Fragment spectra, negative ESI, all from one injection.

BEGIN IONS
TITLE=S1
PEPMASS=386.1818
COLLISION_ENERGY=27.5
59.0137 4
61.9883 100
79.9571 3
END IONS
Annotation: Ranked ion formulas (unconfirmed): C18H28NO8- 0.88. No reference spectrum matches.

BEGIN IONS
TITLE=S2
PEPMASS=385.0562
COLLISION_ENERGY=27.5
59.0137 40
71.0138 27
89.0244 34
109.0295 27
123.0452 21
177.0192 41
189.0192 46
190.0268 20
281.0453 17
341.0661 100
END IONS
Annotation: Losses from the precursor: CO2 to 341.0661. Peaks explained: 177.0192 C9H5O4-, 89.0244 C3H5O3-, 71.0138 C3H3O2-, 59.0137 C2H3O2-. Likely formula C19H14O9 ([M-H]-, ion C19H13O9-).
Structure candidates for C19H14O9 [M-H]-, most likely first: O=C(O)c1cc(=O)oc2cc(O)c3c(c12)OC(c1ccc(O)c(O)c1)C(O)C3: 11%; not listed: 89%

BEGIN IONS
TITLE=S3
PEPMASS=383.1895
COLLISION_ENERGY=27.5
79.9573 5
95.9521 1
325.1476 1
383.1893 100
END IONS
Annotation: Ion formula probably C20H31O5S-.

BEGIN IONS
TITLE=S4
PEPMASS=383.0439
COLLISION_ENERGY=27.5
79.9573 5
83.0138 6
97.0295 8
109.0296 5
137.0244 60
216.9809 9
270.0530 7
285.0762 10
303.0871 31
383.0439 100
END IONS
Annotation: Losses from the precursor: SO3 to 303.0871. [M-H]- of C16H16O9S; a weak lead is 3'-Methylepicatechin-4'-sulfate, COc1cc(C2Oc3cc(O)cc(O)c3CC2O)ccc1OS(=O)(=O)O or something close to it.

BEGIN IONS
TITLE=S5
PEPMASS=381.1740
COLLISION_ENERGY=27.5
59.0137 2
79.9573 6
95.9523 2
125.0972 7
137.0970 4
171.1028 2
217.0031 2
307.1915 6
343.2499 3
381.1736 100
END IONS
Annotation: Low-mass fragments fit 171.1028 C9H15O3-, 137.0970 C9H13O-, 125.0972 C8H13O-, 59.0137 C2H3O2-. Ranked ion formulas (unconfirmed): C20H29O5S- 0.45. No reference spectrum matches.

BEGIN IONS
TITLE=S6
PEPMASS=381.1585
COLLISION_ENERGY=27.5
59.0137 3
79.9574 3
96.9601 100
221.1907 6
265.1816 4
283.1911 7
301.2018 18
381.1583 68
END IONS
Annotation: Losses from the precursor: SO3 to 301.2018. Ranked ion formulas (unconfirmed): C16H29O8S- 0.23. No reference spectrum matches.

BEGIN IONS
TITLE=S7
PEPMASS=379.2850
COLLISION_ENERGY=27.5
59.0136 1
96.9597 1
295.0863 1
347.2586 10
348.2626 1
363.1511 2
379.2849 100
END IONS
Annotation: Losses from the precursor: CH4O to 347.2586. Likely formula C23H40O4 ([M-H]-, ion C23H39O4-).

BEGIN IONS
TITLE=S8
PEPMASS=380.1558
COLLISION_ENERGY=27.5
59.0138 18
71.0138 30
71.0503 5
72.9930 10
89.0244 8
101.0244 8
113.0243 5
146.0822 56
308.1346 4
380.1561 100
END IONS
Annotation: [M-H]- of C15H27NO10; a weak lead is CC(C)(COC1OC(CO)C(O)C(O)C1O)C(O)C(=O)NCCC(=O)O or something close to it.
Structure candidates for C15H27NO10 [M-H]-, most likely first: CC(C)(COC1OC(CO)C(O)C(O)C1O)C(O)C(=O)NCCC(=O)O: 70%; not listed: 30%

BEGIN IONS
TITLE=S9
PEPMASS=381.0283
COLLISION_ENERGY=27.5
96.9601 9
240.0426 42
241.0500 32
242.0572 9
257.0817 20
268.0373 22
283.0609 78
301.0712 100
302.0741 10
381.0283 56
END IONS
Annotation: Losses from the precursor: SO3 to 301.0712. Fragment formulas: 283.0609 C16H11O5-, 257.0817 C15H13O4-. Likely formula C16H14O9S ([M-H]-, ion C16H13O9S-).

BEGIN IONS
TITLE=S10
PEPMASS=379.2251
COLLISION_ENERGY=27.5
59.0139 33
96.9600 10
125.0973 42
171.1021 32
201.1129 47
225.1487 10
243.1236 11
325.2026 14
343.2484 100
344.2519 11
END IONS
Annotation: Losses from the precursor: HCl to 343.2484. Ion formula C19H36ClO5-; adduct and structure open.

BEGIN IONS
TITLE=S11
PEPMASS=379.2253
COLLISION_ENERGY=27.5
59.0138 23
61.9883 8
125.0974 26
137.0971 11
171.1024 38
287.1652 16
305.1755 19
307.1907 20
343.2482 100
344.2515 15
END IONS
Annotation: Losses from the precursor: HCl to 343.2482. Low-mass fragments fit 137.0971 C9H13O-, 125.0974 C8H13O-, 59.0138 C2H3O2-. No formula scored well. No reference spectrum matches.

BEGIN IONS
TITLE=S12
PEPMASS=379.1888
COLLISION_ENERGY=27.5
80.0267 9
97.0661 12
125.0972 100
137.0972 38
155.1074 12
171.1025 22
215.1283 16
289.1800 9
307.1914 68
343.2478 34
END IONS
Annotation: Low-mass fragments fit 137.0972 C9H13O-, 125.0972 C8H13O-, 97.0661 C6H9O-. No formula scored well. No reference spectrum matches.

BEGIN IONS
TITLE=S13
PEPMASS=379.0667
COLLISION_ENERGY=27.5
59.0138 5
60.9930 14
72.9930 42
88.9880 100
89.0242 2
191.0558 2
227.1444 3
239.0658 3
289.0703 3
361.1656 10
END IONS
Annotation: Low-mass fragments fit 72.9930 C2HO3-, 59.0138 C2H3O2-. No formula scored well. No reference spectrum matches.

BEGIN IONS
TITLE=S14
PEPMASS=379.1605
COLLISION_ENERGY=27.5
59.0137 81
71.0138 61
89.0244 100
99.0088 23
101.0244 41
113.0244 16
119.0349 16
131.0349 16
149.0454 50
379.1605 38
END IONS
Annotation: Fragment formulas: 89.0244 C3H5O3-, 59.0137 C2H3O2-. [M-H]- of C16H28O10; a weak lead is 3-Methyl-3-butenyl apiosyl-(1->6)-glucoside, C=C(C)CCOC1OC(COC2OCC(O)(CO)C2O)C(O)C(O)C1O or something close to it.
Structure candidates for C16H28O10 [M-H]-, most likely first: 3-Methyl-3-butenyl apiosyl-(1->6)-glucoside, C=C(C)CCOC1OC(COC2OCC(O)(CO)C2O)C(O)C(O)C1O: 10%; not listed: 90%

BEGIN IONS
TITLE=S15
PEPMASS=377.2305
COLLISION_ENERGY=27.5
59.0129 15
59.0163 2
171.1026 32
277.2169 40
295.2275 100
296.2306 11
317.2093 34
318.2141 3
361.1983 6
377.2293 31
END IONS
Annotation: Losses from the precursor: C2H4O2 to 317.2093. Low-mass fragments fit 171.1026 C9H15O3-. No formula scored well. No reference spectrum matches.

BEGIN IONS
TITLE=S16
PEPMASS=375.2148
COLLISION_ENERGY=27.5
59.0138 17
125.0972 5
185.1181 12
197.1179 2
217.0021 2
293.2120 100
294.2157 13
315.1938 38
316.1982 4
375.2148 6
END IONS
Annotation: Losses from the precursor: C2H4O2 to 315.1938. Low-mass fragments fit 59.0138 C2H3O2-. No formula scored well. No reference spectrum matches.

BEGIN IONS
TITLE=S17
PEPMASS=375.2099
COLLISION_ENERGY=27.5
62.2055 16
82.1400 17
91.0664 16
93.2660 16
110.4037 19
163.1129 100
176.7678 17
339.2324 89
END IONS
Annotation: Ion formula C23H32ClO2-; adduct and structure open.

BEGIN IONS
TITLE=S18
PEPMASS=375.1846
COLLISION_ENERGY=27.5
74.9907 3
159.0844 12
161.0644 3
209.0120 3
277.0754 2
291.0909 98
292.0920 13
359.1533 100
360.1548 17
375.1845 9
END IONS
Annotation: Ranked ion formulas (unconfirmed): C20H28N2O3P- 0.49. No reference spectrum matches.

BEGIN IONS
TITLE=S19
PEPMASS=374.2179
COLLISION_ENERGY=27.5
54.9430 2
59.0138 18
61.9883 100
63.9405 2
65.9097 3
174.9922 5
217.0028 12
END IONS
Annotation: Low-mass fragments fit 59.0138 C2H3O2-. Ranked ion formulas (unconfirmed): C18H32NO7- 0.51. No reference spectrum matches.

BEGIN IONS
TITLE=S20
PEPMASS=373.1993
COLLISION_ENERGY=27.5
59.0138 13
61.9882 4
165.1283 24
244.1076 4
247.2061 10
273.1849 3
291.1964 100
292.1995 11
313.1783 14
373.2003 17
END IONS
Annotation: Losses from the precursor: C2H4O2 to 313.1783. Low-mass fragments fit 59.0138 C2H3O2-. No formula scored well. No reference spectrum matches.

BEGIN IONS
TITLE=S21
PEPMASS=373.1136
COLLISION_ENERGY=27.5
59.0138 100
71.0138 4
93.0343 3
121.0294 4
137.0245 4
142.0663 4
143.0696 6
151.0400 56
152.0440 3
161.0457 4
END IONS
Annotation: [M+CH3COO]- of C14H18O8; a weak lead is COC(=O)c1ccccc1OC1OC(CO)C(O)C(O)C1O or something close to it.
Structure candidates for C14H18O8 [M+CH3COO]-, most likely first: COC(=O)c1ccccc1OC1OC(CO)C(O)C(O)C1O: 53%; not listed: 47%

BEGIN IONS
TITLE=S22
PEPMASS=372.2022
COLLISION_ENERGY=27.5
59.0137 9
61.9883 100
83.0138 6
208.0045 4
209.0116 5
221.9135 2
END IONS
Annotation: Low-mass fragments fit 83.0138 C4H3O2-, 59.0137 C2H3O2-. Ranked ion formulas (unconfirmed): C18H30NO7- 0.61. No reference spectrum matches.

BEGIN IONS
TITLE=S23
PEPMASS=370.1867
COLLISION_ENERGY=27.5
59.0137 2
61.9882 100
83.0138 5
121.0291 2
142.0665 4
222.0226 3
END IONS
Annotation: Low-mass fragments fit 83.0138 C4H3O2-. Ranked ion formulas (unconfirmed): C18H28NO7- 0.77. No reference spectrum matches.

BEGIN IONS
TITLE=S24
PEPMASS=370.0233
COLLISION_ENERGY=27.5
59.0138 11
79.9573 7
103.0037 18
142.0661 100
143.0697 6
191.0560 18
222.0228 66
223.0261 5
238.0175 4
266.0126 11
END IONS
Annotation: Ion formula probably C14H12NO9S-.

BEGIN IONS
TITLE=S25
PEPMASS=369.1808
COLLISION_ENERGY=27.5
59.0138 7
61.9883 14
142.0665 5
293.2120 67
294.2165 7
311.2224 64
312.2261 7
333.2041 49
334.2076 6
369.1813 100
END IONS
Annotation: Losses from the precursor: HCl to 333.2041. Low-mass fragments fit 142.0665 C10H8N-, 59.0138 C2H3O2-. No formula scored well. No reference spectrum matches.

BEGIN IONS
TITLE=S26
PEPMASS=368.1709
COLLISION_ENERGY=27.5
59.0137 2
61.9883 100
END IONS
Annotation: Ion formula probably C18H26NO7-.

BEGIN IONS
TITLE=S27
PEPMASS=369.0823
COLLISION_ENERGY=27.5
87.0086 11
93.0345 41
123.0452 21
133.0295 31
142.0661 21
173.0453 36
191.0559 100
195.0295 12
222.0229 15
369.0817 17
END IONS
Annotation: Fragment formulas: 191.0559 C7H11O6-, 173.0453 C7H9O5-, 93.0345 C6H5O-. [M-H]- of C16H18O10; a weak lead is O=C(C=Cc1ccc(O)c(O)c1O)OC1CC(O)(C(=O)O)CC(O)C1O or something close to it.

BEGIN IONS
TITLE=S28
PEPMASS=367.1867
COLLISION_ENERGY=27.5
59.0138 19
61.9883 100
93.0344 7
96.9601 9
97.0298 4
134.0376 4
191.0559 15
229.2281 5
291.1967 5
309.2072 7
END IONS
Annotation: Low-mass fragments fit 93.0344 C6H5O-, 59.0138 C2H3O2-. Ranked ion formulas (unconfirmed): C18H27N2O6- 0.27. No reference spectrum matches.

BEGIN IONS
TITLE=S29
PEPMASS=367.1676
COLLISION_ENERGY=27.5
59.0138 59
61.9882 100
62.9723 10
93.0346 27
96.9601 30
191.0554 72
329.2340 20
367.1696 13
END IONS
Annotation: Low-mass fragments fit 93.0346 C6H5O-, 59.0138 C2H3O2-. Commonly read as 93.0346 (phenolate), though other structures fit. No formula scored well. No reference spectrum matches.

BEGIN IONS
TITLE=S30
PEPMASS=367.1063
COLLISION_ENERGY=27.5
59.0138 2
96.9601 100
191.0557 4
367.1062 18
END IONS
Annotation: Likely formula C14H24O9S ([M-H]-, ion C14H23O9S-).

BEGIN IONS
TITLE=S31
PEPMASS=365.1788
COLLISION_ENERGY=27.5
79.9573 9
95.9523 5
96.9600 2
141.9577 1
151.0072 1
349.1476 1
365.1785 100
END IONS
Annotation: Ranked ion formulas (unconfirmed): C20H29O4S- 0.77. The first would be C20H30O4S as [M-H]-. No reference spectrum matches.

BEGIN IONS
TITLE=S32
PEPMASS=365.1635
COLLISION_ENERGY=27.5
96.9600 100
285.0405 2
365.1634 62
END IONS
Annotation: Ion formula probably C16H29O7S-.
Structure candidates for C16H30O7S [M-H]-, most likely first: 1-O-dodecyl 4-O-sulfo butanedioate, CCCCCCCCCCCCOC(=O)CCC(=O)OS(=O)(=O)O: 14%; 1-O-(2-butyloctyl) 4-O-sulfo butanedioate, CCCCCCC(CCCC)COC(=O)CCC(=O)OS(=O)(=O)O: 5%; 2-dodecyl-2-sulfobutanedioic acid, CCCCCCCCCCCCC(CC(=O)O)(C(=O)O)S(=O)(=O)O: 4%; not listed: 77%

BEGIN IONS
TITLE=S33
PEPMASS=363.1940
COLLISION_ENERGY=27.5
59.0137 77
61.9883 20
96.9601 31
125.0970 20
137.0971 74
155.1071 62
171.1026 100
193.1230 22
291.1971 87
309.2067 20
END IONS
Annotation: Ion formula probably C18H32ClO5-.

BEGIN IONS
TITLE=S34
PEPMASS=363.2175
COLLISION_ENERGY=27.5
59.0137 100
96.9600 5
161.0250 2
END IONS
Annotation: Likely formula C21H32O5 ([M-H]-, ion C21H31O5-).

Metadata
Organism listed for the study: Coffea arabica
Mass spectrometer: Q Exactive
Project: Reference metabolome of Coffea arabica, several tissues, redundant spectra removed
